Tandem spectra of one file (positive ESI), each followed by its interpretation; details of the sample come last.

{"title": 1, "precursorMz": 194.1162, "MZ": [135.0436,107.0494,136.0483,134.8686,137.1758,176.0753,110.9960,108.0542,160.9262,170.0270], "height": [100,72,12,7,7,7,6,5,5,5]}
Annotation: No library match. No confident formula. Mass differences fit C3H9N to 135.0436. By mass alone: 107.0494 C7H7O+. RT = 5.0 min

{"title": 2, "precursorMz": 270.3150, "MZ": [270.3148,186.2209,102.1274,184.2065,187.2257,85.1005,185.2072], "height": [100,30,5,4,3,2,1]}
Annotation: Ion formula C18H40N+; adduct and structure open. Likely class: Organonitrogen compounds. A better scan would help confirm this. (p = 0.98). RT = 5.3 min.
Peaks: 85.1005: C6H13+ | 102.1274: C6H16N+ | 184.2065: C12H26N+ (loss of C6H14) | 186.2209: C12H28N+ (loss of C6H12) | 270.3148: C18H40N+ (precursor)

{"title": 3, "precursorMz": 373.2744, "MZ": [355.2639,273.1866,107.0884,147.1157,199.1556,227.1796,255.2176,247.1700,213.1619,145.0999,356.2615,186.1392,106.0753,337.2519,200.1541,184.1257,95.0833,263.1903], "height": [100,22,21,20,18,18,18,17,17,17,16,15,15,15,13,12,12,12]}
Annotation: Ion formula C24H37O3+; adduct and structure open. RT = 5.6 min

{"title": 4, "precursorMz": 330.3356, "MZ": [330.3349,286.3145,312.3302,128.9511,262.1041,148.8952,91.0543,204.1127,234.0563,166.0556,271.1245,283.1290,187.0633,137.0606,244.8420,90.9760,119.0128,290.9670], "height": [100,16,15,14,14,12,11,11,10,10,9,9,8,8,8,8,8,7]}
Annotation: Ion formula probably C20H44NO2+. A better scan would help confirm this. RT = 5.7 min

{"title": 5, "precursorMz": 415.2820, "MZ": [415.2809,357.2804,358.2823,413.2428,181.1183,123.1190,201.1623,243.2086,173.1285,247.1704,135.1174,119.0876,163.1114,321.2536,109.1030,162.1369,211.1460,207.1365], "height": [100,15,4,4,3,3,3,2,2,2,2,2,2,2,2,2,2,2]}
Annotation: Ion C24H40NaO4+, likely [M+Na]+ of C24H40O4; structure open. Likely class: Steroids and steroid derivatives. (p = 0.72). RT = 5.8 min.
Peaks: 135.1174: C10H15+ | 163.1114: C11H15O+ | 207.1365: C11H20NaO2+ | 247.1704: C16H23O2+ | 357.2804: C24H37O2+ (loss of H3NaO2) | 415.2809: C24H40NaO4+ (precursor)
Candidates for C24H40O4 [M+Na]+, with the chance of each: Deoxycholic acid, CC(CCC(=O)O)C1CCC2C3CCC4CC(O)CCC4(C)C3CC(O)C12C 7% | 1beta,3alpha-Dihydroxy-5beta-cholan-24-oic Acid, CC(CCC(=O)O)C1CCC2C3CCC4CC(O)CC(O)C4(C)C3CCC12C 5% | 3beta,4beta-Dihydroxy-5beta-cholan-24-oic acid, CC(CCC(=O)O)C1CCC2C3CCC4C(O)C(O)CCC4(C)C3CCC12C 4% | ChenoDeoxyCholic acid, CC(CCC(=O)O)C1CCC2C3C(O)CC4CC(O)CCC4(C)C3CCC12C 4% | Hyodeoxycholic acid, CC(CCC(=O)O)C1CCC2C3CC(O)C4CC(O)CCC4(C)C3CCC12C 4% | none of these 76%

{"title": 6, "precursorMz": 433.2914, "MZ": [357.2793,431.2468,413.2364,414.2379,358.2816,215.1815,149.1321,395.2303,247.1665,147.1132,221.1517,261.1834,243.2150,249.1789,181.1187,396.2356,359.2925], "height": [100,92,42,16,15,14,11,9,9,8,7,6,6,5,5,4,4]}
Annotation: Ion formula C24H42NaO5+; adduct and structure open. This ion alone may not settle the call. RT = 5.9 min

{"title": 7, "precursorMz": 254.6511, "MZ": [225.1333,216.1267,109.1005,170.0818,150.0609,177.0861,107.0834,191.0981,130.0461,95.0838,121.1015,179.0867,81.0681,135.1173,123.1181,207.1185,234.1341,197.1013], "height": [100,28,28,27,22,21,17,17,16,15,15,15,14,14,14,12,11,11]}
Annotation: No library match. No confident formula. RT = 5.9 min

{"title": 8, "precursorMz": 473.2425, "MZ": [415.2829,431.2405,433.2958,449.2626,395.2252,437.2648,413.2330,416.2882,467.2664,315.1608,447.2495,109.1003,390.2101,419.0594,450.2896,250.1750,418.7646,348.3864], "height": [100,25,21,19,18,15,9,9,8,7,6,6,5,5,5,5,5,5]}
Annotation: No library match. No confident formula. Mass differences fit HCl to 437.2648. By mass alone: 109.1003 C8H13+. RT = 5.9 min

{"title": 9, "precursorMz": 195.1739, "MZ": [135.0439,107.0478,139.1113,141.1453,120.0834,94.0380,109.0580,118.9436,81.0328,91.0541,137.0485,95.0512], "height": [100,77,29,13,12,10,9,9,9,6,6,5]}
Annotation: Ion formula probably C13H23O+. RT = 6.1 min

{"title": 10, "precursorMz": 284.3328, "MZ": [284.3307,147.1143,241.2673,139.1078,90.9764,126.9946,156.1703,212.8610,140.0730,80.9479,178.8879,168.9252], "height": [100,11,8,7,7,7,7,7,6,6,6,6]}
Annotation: Ion formula probably C19H42N+. A better scan would help confirm this. RT = 6.1 min

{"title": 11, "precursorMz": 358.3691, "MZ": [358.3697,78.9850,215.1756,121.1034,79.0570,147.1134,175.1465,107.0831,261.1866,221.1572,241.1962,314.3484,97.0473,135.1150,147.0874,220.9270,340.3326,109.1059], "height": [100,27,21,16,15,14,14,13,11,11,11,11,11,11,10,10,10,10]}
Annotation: Ion formula probably C22H48NO2+. A better scan would help confirm this. Much of the strong signal is not assigned to this ion. RT = 6.3 min

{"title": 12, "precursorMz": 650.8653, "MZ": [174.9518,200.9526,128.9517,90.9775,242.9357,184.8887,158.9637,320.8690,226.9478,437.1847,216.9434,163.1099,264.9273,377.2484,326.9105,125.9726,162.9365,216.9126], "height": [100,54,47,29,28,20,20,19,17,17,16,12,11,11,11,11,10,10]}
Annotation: Likely inorganic or metal-containing ion. (p = 0.65). RT = 6.4 min

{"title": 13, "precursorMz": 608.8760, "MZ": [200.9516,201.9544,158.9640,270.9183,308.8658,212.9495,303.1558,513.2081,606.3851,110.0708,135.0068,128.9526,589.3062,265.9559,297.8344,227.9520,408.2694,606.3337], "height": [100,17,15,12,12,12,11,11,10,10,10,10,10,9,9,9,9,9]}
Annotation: Likely inorganic or metal-containing ion. (p = 0.65). RT = 6.4 min

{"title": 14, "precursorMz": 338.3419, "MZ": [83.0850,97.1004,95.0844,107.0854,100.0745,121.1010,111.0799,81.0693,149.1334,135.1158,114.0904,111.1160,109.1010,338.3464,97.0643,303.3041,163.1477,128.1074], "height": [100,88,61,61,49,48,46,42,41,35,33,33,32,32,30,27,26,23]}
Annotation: Tentatively the lipid FA 22:1 amide (C22H43NO, [M+H]+). (p = 0.51). RT = 6.5 min.
Peaks: 81.0693: C6H9+ | 83.0850: C6H11+ | 97.0643: C6H9O+ | 97.1004: C7H13+ | 107.0854: C8H11+ | 109.1010: C8H13+ | 111.0799: C7H11O+ | 111.1160: C8H15+ | 114.0904: C6H12NO+ | 121.1010: C9H13+ | 128.1074: C7H14NO+ | 149.1334: C11H17+ | 163.1477: C12H19+ | 303.3041: C22H39+ (loss of H2O + NH3)

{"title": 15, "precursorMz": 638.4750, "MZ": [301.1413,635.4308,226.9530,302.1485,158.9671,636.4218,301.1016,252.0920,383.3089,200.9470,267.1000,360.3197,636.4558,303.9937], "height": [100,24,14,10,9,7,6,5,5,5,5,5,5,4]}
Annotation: Ion formula probably C33H69NO8P+. A better scan would help confirm this. (p = 0.78). RT = 6.5 min.
Peaks: 301.1413: C11H26O7P+

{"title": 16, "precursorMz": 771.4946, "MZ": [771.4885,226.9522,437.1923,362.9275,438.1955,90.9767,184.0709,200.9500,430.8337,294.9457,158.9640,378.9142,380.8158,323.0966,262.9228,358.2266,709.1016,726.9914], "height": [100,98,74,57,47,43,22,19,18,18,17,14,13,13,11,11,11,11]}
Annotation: Ion formula probably C40H72N2O10P+. A better scan would help confirm this. Much of the strong signal is not assigned to this ion. RT = 6.6 min

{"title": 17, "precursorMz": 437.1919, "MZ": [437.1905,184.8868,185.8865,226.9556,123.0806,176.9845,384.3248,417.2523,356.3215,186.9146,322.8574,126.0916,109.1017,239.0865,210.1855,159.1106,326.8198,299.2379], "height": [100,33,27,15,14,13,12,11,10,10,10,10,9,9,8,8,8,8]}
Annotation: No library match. No confident formula. By mass alone: 126.0916 C7H12NO+, 123.0806 C8H11O+, 109.1017 C8H13+. RT = 6.6 min

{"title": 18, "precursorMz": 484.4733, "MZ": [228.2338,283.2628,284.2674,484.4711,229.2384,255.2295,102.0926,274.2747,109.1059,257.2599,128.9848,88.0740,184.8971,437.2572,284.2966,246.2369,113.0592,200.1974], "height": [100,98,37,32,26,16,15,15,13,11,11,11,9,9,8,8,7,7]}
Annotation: Ion formula C30H62NO3+; adduct and structure open. A better scan would help confirm this. RT = 6.6 min

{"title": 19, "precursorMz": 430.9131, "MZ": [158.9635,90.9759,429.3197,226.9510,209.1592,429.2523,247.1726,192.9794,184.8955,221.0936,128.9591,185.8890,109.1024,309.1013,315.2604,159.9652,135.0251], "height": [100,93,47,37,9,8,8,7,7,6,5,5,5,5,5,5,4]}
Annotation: Likely inorganic or metal-containing ion. (p = 0.80). RT = 6.7 min

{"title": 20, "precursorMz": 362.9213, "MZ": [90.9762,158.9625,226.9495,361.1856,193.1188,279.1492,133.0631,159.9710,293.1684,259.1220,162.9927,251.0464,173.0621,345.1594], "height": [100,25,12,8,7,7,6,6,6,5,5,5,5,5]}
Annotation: Likely inorganic or metal-containing ion. (p = 0.80). RT = 6.8 min

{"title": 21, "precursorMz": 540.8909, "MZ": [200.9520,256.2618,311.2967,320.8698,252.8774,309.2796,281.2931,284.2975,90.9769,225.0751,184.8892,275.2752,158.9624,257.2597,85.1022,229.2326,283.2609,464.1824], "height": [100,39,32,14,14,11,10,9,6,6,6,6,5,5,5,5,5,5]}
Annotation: Likely inorganic or metal-containing ion. A better scan would help confirm this. (p = 0.61). RT = 6.8 min

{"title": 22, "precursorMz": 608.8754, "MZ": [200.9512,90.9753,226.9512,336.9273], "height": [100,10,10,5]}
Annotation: Likely inorganic or metal-containing ion. (p = 0.80). RT = 6.8 min

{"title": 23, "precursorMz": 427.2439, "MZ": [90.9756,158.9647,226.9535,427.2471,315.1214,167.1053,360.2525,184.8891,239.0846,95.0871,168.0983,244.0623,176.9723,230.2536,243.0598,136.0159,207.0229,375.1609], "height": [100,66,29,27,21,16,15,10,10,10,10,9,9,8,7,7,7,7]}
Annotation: Ion formula probably C24H36NaO5+. A better scan would help confirm this. Much of the strong signal is not assigned to this ion. RT = 6.9 min

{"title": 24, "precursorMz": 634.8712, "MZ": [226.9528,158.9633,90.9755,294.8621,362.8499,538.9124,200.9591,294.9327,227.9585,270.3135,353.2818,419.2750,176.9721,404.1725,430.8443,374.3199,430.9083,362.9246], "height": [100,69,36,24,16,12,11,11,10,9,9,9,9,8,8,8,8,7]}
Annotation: Likely inorganic or metal-containing ion. (p = 0.65). RT = 6.9 min

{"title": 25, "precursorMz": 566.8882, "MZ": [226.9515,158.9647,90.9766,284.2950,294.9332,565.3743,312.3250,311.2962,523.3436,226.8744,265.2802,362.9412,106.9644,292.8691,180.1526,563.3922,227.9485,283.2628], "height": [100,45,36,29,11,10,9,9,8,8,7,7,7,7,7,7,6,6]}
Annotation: Likely inorganic or metal-containing ion. A better scan would help confirm this. (p = 0.78). RT = 6.9 min

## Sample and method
MS platform: maXis
Run type: medium control
Extract: methanol
Medium: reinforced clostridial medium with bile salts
Time: 72 h anaerobic incubation
Method: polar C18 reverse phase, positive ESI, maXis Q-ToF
Strain: Bifidobacterium sp. MSTE12
Data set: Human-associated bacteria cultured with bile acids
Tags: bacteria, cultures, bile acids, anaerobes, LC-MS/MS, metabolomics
